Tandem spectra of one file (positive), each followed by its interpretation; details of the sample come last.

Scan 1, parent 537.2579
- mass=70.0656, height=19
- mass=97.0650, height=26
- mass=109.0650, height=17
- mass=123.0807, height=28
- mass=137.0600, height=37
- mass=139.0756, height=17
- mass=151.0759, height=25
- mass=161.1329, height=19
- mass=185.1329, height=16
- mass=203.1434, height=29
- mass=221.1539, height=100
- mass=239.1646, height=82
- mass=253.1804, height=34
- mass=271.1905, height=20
Formula candidates: C28H38N2NaO7+, score 0.18. Small ions: 161.1329 C12H17+, 151.0759 C9H11O2+, 137.0600 C8H9O2+, 123.0807 C8H11O+, 109.0650 C7H9O+, 97.0650 C6H9O+, 70.0656 C4H8N+. Possible markers: 70.0656 (proline immonium). RT = 7.6 min

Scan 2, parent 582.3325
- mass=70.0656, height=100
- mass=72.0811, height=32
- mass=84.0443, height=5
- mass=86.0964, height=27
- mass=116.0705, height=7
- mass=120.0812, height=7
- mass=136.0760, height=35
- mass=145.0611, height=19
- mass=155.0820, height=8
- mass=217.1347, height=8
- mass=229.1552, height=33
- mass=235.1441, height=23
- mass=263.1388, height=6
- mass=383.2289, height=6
Small ions: 155.0820 C7H11N2O2+, 145.0611 C5H9N2O3+, 136.0760 C8H10NO+, 120.0812 C8H10N+, 116.0705 C5H10NO2+, 86.0964 C5H12N+, 72.0811 C4H10N+, 70.0656 C4H8N+. Possible markers: 136.0760 (tyrosine immonium), 86.0964 (leucine or isoleucine immonium), 70.0656 (proline immonium). RT = 6.9 min

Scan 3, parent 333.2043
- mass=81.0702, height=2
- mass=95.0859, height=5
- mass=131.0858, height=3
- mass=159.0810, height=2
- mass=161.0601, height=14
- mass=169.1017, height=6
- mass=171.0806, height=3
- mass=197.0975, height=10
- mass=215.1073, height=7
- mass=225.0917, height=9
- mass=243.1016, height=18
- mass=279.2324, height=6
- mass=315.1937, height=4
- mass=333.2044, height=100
The ion is C18H30NaO4+. Another ion of the same compound would help confirm this. RT = 10.5 min

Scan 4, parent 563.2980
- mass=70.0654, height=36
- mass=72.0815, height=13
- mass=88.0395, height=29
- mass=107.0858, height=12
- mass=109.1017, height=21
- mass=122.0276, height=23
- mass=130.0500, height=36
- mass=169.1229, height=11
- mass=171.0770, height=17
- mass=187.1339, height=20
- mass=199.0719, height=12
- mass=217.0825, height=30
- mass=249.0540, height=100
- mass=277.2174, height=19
Small ions: 171.0770 C7H11N2O3+, 169.1229 C10H17O2+, 130.0500 C5H8NO3+, 109.1017 C8H13+, 107.0858 C8H11+, 88.0395 C3H6NO2+, 70.0654 C4H8N+. Possible markers: 70.0654 (proline immonium). RT = 7.9 min

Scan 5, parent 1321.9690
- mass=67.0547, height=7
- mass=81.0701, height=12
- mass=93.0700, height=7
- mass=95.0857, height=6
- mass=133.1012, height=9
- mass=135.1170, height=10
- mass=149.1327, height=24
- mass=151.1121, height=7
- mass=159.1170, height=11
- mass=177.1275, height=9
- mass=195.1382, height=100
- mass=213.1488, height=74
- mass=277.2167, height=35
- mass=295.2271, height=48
Tentative composition C72H137O20+. Another ion of the same compound would help confirm this. RT = 9.1 min

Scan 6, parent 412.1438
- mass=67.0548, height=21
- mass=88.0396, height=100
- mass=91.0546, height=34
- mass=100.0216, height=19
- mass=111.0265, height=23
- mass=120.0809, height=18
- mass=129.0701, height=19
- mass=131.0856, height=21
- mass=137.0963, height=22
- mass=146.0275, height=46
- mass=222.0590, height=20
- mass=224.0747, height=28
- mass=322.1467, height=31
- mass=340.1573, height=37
Formula candidates: C19H26NO7S+, score 0.31. Small ions: 137.0963 C9H13O+, 131.0856 C10H11+, 129.0701 C10H9+, 120.0809 C8H10N+, 91.0546 C7H7+, 88.0396 C3H6NO2+, 67.0548 C5H7+. Possible markers: 120.0809 (phenylalanine immonium), 91.0546 (benzyl or tropylium). RT = 7.3 min

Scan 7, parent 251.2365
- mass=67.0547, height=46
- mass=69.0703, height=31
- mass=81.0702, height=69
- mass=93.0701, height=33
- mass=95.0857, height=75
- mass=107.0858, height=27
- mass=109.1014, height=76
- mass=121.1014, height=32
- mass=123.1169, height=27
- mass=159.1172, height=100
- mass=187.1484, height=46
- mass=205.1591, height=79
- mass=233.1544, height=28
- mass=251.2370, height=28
Small ions: 123.1169 C9H15+, 121.1014 C9H13+, 109.1014 C8H13+, 95.0857 C7H11+, 93.0701 C7H9+, 81.0702 C6H9+, 69.0703 C5H9+, 67.0547 C5H7+. RT = 11.2 min

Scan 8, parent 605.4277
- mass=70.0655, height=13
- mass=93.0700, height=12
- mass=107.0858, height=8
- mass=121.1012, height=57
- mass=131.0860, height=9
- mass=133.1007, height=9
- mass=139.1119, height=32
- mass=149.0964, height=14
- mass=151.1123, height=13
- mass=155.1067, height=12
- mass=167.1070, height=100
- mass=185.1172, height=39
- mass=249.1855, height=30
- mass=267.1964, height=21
Formula candidates: C33H57N4O6+, score 0.36. Small ions: 155.1067 C9H15O2+, 151.1123 C10H15O+, 149.0964 C10H13O+, 139.1119 C9H15O+, 131.0860 C10H11+, 121.1012 C9H13+, 93.0700 C7H9+, 70.0655 C4H8N+. RT = 7.9 min

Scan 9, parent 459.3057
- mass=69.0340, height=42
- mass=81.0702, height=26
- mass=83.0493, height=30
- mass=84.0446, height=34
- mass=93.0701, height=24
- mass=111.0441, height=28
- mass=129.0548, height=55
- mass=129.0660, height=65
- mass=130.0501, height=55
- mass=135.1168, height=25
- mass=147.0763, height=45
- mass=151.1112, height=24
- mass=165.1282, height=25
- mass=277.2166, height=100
Likely formula C23H42N2O7 ([M+H]+, ion C23H43N2O7+). Class: Carboxylic acids and derivatives. RT = 7.8 min

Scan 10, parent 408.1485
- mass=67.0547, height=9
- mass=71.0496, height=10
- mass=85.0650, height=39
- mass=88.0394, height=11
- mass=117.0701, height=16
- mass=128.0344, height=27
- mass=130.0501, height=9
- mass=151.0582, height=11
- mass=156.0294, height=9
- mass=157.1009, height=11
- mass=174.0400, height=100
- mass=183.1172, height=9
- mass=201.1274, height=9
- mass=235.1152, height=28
Formula candidates: C20H26NO6S+, score 0.74. Small ions: 174.0400 C6H8NO5+, 157.1009 C12H13+, 128.0344 C5H6NO3+, 117.0701 C9H9+, 88.0394 C3H6NO2+, 85.0650 C5H9O+, 71.0496 C4H7O+, 67.0547 C5H7+. RT = 9.6 min

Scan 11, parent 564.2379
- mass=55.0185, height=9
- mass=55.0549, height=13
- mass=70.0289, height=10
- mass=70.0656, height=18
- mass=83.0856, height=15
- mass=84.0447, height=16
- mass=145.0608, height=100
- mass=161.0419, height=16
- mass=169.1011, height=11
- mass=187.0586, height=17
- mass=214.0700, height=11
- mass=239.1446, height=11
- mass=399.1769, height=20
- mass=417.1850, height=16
Small ions: 169.1011 C13H13+, 145.0608 C5H9N2O3+, 84.0447 C4H6NO+, 83.0856 C6H11+, 70.0656 C4H8N+, 70.0289 C3H4NO+, 55.0549 C4H7+, 55.0185 C3H3O+. Possible markers: 84.0447 (glutamate or glutamine fragment), 70.0656 (proline immonium). RT = 8.4 min

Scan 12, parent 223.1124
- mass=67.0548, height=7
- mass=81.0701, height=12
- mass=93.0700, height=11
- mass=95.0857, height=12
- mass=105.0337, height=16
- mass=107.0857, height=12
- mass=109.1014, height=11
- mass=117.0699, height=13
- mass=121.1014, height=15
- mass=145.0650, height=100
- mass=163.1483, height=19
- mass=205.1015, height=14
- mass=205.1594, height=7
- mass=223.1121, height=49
Tentative composition C16H15O+. The call may need more than this one scan. RT = 11.5 min

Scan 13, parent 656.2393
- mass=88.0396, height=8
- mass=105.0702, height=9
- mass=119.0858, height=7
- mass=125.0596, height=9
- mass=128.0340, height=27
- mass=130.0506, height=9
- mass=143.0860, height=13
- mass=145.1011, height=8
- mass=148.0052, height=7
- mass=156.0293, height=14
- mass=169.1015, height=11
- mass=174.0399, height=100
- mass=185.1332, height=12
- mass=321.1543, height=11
Small ions: 174.0399 C6H8NO5+, 169.1015 C13H13+, 156.0293 C6H6NO4+, 143.0860 C11H11+, 130.0506 C5H8NO3+, 128.0340 C5H6NO3+, 125.0596 C7H9O2+, 105.0702 C8H9+. RT = 9.0 min

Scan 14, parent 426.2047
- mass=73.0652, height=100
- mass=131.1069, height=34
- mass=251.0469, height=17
Formula candidates: C21H33NO6P+, score 0.32. Small ions: 131.1069 C7H15O2+, 73.0652 C4H9O+. RT = 11.4 min

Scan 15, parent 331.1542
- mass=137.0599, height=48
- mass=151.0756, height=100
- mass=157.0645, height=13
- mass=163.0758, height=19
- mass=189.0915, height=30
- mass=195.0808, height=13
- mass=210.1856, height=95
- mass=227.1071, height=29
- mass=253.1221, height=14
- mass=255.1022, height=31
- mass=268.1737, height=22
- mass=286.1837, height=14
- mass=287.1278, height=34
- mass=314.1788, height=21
Likely formula C19H22O5 ([M+H]+, ion C19H23O5+). RT = 7.6 min

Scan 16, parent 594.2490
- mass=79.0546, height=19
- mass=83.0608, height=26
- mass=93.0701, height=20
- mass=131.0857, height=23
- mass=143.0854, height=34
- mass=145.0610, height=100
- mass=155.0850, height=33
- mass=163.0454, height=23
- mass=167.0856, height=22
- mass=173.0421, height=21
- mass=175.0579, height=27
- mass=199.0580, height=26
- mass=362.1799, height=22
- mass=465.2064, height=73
Formula candidates: C28H40N3O9S+, score 0.10. Precursor loses C5H7NO3 to 465.2064. Small ions: 145.0610 C5H9N2O3+, 143.0854 C11H11+, 131.0857 C10H11+, 93.0701 C7H9+, 83.0608 C4H7N2+, 79.0546 C6H7+. RT = 8.4 min

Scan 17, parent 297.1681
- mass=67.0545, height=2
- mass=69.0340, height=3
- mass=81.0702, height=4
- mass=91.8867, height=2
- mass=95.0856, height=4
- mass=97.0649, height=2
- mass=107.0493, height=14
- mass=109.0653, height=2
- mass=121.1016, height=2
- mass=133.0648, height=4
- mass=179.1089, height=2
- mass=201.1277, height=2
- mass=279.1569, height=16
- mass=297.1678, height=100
Likely formula C14H26O5 ([M+Na]+, ion C14H26NaO5+). Another ion of the same compound would help confirm this. RT = 7.0 min

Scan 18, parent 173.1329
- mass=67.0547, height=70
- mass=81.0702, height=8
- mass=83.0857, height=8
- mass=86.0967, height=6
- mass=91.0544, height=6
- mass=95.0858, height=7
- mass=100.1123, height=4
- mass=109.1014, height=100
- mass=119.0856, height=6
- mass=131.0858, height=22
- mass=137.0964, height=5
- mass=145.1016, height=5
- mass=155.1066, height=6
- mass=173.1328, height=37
Tentative composition C13H17+. Possibly formed in the source. RT = 10.9 min

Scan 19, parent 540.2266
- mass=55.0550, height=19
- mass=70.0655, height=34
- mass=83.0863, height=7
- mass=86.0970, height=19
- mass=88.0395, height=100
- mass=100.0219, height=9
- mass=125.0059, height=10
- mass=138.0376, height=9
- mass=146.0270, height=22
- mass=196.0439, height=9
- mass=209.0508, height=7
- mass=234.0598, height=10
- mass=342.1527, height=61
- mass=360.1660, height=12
Formula candidates: C26H38NO9S+, score 0.42. Small ions: 88.0395 C3H6NO2+, 86.0970 C5H12N+, 70.0655 C4H8N+. Possible markers: 86.0970 (leucine or isoleucine immonium), 70.0655 (proline immonium). RT = 7.5 min

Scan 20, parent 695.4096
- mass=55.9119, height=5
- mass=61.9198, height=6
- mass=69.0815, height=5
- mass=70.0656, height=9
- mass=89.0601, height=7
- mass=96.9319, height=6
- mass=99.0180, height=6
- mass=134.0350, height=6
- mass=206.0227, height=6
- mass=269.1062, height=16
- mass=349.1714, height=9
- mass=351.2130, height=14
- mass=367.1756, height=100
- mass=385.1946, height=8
Small ions: 89.0601 C4H9O2+, 70.0656 C4H8N+. RT = 8.8 min

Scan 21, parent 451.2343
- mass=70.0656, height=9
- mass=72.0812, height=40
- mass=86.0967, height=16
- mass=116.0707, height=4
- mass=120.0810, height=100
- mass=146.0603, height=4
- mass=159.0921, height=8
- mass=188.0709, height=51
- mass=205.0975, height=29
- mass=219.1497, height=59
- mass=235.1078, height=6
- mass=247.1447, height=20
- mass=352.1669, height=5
Tentatively CC(C)C(N)C(=O)NC(Cc1ccccc1)C(=O)NC(Cc1c[nH]c2ccccc12)C(=O)O or a related isomer (C25H30N4O4, [M+H]+). RT = 6.3 min.
Ranked candidates for C25H30N4O4 [M+H]+: CC(C)C(N)C(=O)NC(Cc1ccccc1)C(=O)NC(Cc1c[nH]c2ccccc12)C(=O)O: 0.64; CC(C)C(NC(=O)C(N)Cc1ccccc1)C(=O)NC(Cc1c[nH]c2ccccc12)C(=O)O: 0.13; something else: 0.23

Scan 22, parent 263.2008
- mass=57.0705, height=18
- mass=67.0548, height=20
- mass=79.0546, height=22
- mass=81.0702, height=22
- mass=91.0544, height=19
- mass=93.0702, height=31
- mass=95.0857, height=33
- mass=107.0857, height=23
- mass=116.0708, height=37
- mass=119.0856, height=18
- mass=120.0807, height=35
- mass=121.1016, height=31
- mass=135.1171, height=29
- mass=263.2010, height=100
Small ions: 135.1171 C10H15+, 121.1016 C9H13+, 107.0857 C8H11+, 95.0857 C7H11+, 93.0702 C7H9+, 81.0702 C6H9+, 79.0546 C6H7+, 67.0548 C5H7+. RT = 8.4 min

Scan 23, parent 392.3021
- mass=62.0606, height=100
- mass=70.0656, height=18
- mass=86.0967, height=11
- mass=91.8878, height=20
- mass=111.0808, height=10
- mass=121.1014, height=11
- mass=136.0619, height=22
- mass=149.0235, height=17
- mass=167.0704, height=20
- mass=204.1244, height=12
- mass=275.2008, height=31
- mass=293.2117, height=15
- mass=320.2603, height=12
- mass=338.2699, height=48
Formula candidates: C20H42NO6+, score 0.12. Precursor loses 3 H2O to 338.2699. Small ions: 136.0619 C5H6N5+, 121.1014 C9H13+, 111.0808 C7H11O+, 86.0967 C5H12N+, 70.0656 C4H8N+, 62.0606 C2H8NO+. Possible markers: 136.0619 (protonated adenine), 70.0656 (proline immonium). RT = 7.6 min

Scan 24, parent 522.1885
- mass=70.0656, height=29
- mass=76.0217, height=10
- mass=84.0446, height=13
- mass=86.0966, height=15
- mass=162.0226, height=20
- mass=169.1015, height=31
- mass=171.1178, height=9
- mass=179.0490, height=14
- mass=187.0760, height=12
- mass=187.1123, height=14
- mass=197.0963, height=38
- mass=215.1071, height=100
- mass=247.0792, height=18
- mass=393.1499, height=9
Tentative composition C24H32N3O8S+. Class: Carboxylic acids and derivatives. RT = 6.4 min.
Ranked candidates for C24H31N3O8S [M+H]+: CCCC1(SCC(NC(=O)CCC(N)C(=O)O)C(=O)NCC(=O)O)C=CC2CC=CC3C(=O)OC1=C23: 0.40; something else: 0.60

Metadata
Species: Bacteroides thetaiotaomicron
MS platform: Q Exactive
Run details: strain: VPI-5482; medium: PSB; time: 0 h; treatment: Lettuce extract; method: C18 reverse phase, positive mode, Q Exactive; extract: C18 SPE, methanol-water (1:1)
Dataset: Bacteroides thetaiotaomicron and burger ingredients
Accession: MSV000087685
